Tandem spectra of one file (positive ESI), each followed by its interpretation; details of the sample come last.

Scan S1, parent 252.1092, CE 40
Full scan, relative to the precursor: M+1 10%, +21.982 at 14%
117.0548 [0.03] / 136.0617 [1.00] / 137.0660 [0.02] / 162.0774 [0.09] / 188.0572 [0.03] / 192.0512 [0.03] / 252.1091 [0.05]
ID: [M+H]+ of C10H13N5O3; best candidate, uncertain: Deoxyadenosine, Nc1ncnc2c1ncn2C1CC(O)C(CO)O1. Estimated probability 0.55. RT 3.5 min.
Assigned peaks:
  m/z 136.0617 C5H6N5+
  m/z 162.0774 C7H8N5+ loss of C3H6O3
  m/z 252.1091 precursor
Chance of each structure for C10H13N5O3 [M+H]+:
  0.55 Deoxyadenosine, Nc1ncnc2c1ncn2C1CC(O)C(CO)O1
  0.05 5'-deoxyadenosine, CC1OC(n2cnc3c(N)ncnc32)C(O)C1O
  0.40 none of these

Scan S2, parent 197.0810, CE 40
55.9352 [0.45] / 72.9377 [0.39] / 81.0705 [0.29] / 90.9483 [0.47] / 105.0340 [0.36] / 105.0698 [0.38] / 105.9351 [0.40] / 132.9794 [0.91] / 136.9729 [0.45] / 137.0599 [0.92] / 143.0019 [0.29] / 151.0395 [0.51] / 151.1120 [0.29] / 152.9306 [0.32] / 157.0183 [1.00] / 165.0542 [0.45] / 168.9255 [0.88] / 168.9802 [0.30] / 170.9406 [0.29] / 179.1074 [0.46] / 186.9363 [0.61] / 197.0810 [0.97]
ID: Tentative composition C10H13O4+. The call may need more than this one scan. The spectrum may be mixed. RT 3.5 min.

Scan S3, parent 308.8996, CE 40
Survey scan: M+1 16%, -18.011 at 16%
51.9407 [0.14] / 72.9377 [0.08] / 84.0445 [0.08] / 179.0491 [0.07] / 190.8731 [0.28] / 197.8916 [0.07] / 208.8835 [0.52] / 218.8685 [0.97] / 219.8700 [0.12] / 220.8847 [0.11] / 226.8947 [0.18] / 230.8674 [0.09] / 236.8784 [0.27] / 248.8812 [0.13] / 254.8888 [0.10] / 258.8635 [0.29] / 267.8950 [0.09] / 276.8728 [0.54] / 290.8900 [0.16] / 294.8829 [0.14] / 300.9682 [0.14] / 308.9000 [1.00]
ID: Reads as inorganic or metal-containing ion. Estimated probability 0.80. RT 3.5 min.

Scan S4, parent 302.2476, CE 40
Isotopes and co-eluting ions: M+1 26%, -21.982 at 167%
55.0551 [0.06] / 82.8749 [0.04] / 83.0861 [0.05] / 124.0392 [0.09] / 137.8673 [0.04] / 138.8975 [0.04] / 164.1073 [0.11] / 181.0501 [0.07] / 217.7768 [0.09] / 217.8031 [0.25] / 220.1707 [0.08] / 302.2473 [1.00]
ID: Composition C20H32NO+; not identified further. A better scan would help confirm this. RT 3.5 min.

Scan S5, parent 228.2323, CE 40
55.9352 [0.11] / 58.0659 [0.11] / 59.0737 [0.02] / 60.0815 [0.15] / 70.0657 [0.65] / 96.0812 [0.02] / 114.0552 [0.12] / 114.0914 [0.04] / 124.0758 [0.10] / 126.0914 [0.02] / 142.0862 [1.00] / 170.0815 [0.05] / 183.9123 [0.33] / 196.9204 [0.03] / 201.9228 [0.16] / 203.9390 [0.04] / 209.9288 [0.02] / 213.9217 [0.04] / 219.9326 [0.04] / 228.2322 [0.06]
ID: Low-mass fragments fit 70.0657 C4H8N+, 60.0815 C3H10N+, 58.0659 C3H8N+. Often a marker: 70.0657 (proline immonium); isomers are possible. No formula scored well. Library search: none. The spectrum may be mixed. RT 3.5 min.

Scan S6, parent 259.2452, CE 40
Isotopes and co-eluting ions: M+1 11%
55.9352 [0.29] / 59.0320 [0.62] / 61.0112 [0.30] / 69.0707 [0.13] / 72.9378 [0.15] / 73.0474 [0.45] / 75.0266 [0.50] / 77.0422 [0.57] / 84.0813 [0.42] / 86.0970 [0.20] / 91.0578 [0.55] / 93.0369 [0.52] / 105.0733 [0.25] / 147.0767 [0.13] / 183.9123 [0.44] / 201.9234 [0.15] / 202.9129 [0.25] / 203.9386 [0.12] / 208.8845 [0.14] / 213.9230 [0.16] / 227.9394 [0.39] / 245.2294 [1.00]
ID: No formula scored well. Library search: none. RT 3.5 min.

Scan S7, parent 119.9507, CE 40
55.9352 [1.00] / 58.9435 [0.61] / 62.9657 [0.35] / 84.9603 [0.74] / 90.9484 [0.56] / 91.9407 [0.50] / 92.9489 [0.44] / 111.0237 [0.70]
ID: Reads as inorganic or metal-containing ion. Estimated probability 0.80. The spectrum may be mixed. RT 3.5 min.

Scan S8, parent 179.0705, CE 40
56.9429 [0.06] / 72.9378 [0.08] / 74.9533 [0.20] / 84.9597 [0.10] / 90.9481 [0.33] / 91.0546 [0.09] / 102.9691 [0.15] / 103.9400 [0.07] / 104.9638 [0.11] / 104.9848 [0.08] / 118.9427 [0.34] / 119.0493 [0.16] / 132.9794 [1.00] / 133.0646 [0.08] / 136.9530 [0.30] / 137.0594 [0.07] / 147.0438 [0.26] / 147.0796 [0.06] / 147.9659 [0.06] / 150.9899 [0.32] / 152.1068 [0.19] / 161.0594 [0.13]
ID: Tentative composition C10H11O3+. The call may need more than this one scan. Much of the strong signal is not assigned to this ion. The spectrum may be mixed. RT 3.5 min.

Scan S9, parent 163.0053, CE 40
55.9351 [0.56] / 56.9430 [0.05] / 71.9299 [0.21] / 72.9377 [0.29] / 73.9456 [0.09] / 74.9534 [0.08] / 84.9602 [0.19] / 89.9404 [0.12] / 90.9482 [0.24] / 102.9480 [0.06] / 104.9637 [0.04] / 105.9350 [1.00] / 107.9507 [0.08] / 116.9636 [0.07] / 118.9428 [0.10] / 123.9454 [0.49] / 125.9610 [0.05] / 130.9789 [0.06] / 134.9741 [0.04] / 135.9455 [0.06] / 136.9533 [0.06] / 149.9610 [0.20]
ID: Reads as inorganic or metal-containing ion. Estimated probability 0.80. The spectrum may be mixed. RT 3.5 min.

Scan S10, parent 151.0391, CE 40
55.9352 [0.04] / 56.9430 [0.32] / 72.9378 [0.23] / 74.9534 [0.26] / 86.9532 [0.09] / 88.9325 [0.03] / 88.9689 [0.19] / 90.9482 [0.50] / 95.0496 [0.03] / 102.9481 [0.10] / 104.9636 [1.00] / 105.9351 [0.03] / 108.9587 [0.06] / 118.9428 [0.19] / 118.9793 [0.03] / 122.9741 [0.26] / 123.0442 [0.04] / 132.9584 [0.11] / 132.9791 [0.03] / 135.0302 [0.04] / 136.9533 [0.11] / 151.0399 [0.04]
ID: Reads as inorganic or metal-containing ion. Estimated probability 0.80. The spectrum may be mixed. RT 3.5 min.

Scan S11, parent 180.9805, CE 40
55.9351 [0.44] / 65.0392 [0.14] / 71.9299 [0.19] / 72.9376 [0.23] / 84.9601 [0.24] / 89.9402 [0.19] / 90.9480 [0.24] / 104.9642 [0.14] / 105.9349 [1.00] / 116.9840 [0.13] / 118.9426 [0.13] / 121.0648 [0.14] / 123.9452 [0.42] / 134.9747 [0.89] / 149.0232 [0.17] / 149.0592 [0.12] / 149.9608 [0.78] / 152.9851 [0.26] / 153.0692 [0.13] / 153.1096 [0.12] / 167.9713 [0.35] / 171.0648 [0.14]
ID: Reads as inorganic or metal-containing ion. Estimated probability 0.80. The spectrum may be mixed. RT 3.5 min.

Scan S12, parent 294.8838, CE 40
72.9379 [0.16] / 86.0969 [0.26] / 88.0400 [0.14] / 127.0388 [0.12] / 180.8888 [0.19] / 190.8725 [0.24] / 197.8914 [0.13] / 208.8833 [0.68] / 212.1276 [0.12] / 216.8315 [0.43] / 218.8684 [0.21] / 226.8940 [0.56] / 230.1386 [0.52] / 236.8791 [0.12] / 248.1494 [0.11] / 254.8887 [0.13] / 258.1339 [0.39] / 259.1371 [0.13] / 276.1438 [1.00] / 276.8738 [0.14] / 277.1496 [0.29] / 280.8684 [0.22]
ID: Reads as iron adduct ion (Fe2C4H7O8+). Estimated probability 0.70. The spectrum may be mixed. RT 3.5 min.

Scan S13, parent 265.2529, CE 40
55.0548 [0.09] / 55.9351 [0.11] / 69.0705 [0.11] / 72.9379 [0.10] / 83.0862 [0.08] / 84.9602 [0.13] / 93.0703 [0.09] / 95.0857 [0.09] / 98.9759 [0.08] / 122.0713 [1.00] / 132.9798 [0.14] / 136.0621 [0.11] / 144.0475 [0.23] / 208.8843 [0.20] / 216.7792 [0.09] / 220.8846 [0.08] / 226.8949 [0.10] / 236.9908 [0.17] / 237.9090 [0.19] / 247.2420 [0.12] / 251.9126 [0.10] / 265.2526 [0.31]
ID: Tentative composition C18H33O+. This ion alone may not settle the call. The spectrum may be mixed. RT 3.5 min.

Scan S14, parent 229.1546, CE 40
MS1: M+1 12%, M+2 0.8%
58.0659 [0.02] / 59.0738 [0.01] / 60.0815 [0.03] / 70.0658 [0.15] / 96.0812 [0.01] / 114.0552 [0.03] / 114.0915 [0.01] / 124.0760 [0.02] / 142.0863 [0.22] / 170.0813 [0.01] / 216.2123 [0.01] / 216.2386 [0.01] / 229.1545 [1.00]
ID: Likely Tmap, CC(C(=O)N1CCCC1C(=O)[O-])[N+](C)(C)C (C11H21N2O3, [M]+). Class: Carboxylic acids and derivatives. Estimated probability 0.70. RT 3.5 min.
Assigned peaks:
  m/z 58.0659 C3H8N+
  m/z 60.0815 C3H10N+ protonated trimethylamine
  m/z 70.0658 C4H8N+ pyrrolinium (proline/pyrrolidine immonium)
  m/z 114.0552 C5H8NO2+
  m/z 114.0915 C6H12NO+
  m/z 124.0760 C7H10NO+
  m/z 142.0863 C7H12NO2+ loss of C4H9NO
  m/z 170.0813 C8H12NO3+ loss of C3H9N
  m/z 229.1545 precursor
Chance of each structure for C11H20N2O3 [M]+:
  0.70 Tmap, CC(C(=O)N1CCCC1C(=O)[O-])[N+](C)(C)C
  0.30 none of these

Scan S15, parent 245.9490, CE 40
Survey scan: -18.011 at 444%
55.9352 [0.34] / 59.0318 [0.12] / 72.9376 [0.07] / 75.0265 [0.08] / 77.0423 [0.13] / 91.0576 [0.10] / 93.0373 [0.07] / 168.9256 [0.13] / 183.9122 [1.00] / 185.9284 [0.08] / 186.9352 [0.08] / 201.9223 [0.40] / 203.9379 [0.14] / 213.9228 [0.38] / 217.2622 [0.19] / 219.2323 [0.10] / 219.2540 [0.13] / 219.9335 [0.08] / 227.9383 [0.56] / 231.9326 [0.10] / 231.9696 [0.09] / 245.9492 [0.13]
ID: Reads as inorganic or metal-containing ion. Estimated probability 0.80. RT 3.5 min.

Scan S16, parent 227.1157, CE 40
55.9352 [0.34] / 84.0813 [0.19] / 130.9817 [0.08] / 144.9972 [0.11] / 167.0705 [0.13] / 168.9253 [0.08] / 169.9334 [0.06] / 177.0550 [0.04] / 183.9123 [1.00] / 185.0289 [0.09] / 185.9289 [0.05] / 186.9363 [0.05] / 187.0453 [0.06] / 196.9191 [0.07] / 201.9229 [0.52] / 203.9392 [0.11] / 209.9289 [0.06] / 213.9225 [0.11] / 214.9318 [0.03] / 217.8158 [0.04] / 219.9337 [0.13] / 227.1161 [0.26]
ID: Composition C12H16N2NaO+; not identified further. This ion alone may not settle the call. Much of the strong signal is not assigned to this ion. The spectrum may be mixed. RT 3.5 min.

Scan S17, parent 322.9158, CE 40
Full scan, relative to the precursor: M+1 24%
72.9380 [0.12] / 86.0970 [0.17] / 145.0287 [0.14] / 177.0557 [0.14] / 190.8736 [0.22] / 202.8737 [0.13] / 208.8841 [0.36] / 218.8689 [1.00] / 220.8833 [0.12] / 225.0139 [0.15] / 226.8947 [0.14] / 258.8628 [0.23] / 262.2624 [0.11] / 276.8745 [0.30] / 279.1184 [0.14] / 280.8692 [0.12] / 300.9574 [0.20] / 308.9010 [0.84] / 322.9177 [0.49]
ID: Reads as inorganic or metal-containing ion. Estimated probability 0.80. RT 3.5 min.

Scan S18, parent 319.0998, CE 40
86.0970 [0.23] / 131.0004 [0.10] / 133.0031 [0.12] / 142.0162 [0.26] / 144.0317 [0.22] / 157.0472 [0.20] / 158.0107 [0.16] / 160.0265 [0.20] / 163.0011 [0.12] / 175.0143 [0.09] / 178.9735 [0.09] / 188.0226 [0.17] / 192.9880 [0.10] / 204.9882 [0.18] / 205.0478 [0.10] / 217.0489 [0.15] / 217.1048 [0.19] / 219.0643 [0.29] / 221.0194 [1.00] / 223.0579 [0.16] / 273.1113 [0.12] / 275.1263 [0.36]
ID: Low-mass fragments fit 86.0970 C5H12N+. Often a marker: 86.0970 (leucine or isoleucine immonium); isomers are possible. No formula scored well. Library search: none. The spectrum may be mixed. RT 3.5 min.

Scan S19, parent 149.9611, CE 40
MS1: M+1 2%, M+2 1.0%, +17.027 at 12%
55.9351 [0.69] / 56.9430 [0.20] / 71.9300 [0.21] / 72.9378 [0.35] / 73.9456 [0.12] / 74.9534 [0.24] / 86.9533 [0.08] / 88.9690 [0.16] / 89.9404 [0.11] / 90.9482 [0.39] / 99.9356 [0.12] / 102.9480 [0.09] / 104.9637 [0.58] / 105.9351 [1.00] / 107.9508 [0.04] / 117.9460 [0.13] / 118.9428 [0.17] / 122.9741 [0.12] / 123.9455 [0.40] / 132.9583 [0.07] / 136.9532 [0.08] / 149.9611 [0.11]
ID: Reads as inorganic or metal-containing ion. Estimated probability 0.80. RT 3.5 min.

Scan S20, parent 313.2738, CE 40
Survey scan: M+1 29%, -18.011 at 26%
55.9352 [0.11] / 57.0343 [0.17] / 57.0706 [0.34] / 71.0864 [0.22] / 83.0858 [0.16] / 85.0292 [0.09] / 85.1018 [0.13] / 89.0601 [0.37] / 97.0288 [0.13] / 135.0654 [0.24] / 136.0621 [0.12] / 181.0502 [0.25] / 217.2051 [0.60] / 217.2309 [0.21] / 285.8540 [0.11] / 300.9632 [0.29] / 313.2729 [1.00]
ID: Tentative composition C19H37O3+. RT 3.5 min.

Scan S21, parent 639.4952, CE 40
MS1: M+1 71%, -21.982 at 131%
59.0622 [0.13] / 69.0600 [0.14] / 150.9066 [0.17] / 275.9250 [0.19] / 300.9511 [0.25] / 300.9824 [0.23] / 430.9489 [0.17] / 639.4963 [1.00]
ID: Tentative composition C39H68NaO5+. This ion alone may not settle the call. Much of the strong signal is not assigned to this ion. RT 3.5 min.

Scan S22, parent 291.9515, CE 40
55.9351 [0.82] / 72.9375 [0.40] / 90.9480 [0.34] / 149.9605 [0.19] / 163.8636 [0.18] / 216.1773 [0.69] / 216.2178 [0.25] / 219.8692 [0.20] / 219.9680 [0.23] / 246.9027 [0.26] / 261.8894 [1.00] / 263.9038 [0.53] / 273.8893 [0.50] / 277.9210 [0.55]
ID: Reads as inorganic or metal-containing ion. Estimated probability 0.80. The spectrum may be mixed. RT 3.5 min.

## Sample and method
Species: Triticum aestivum
Mass spectrometer: Thermo Q Exactive HF-X Orbitrap
This injection: material: grain; strain: Zhoumai 22; method: positive polarity, C18; extract: 80% methanol; chromatography: Reversed phase; Thermo Hypersil GOLD C18 (100 x 2.1mm, 1.9um); cultivar: ZM22
Dataset: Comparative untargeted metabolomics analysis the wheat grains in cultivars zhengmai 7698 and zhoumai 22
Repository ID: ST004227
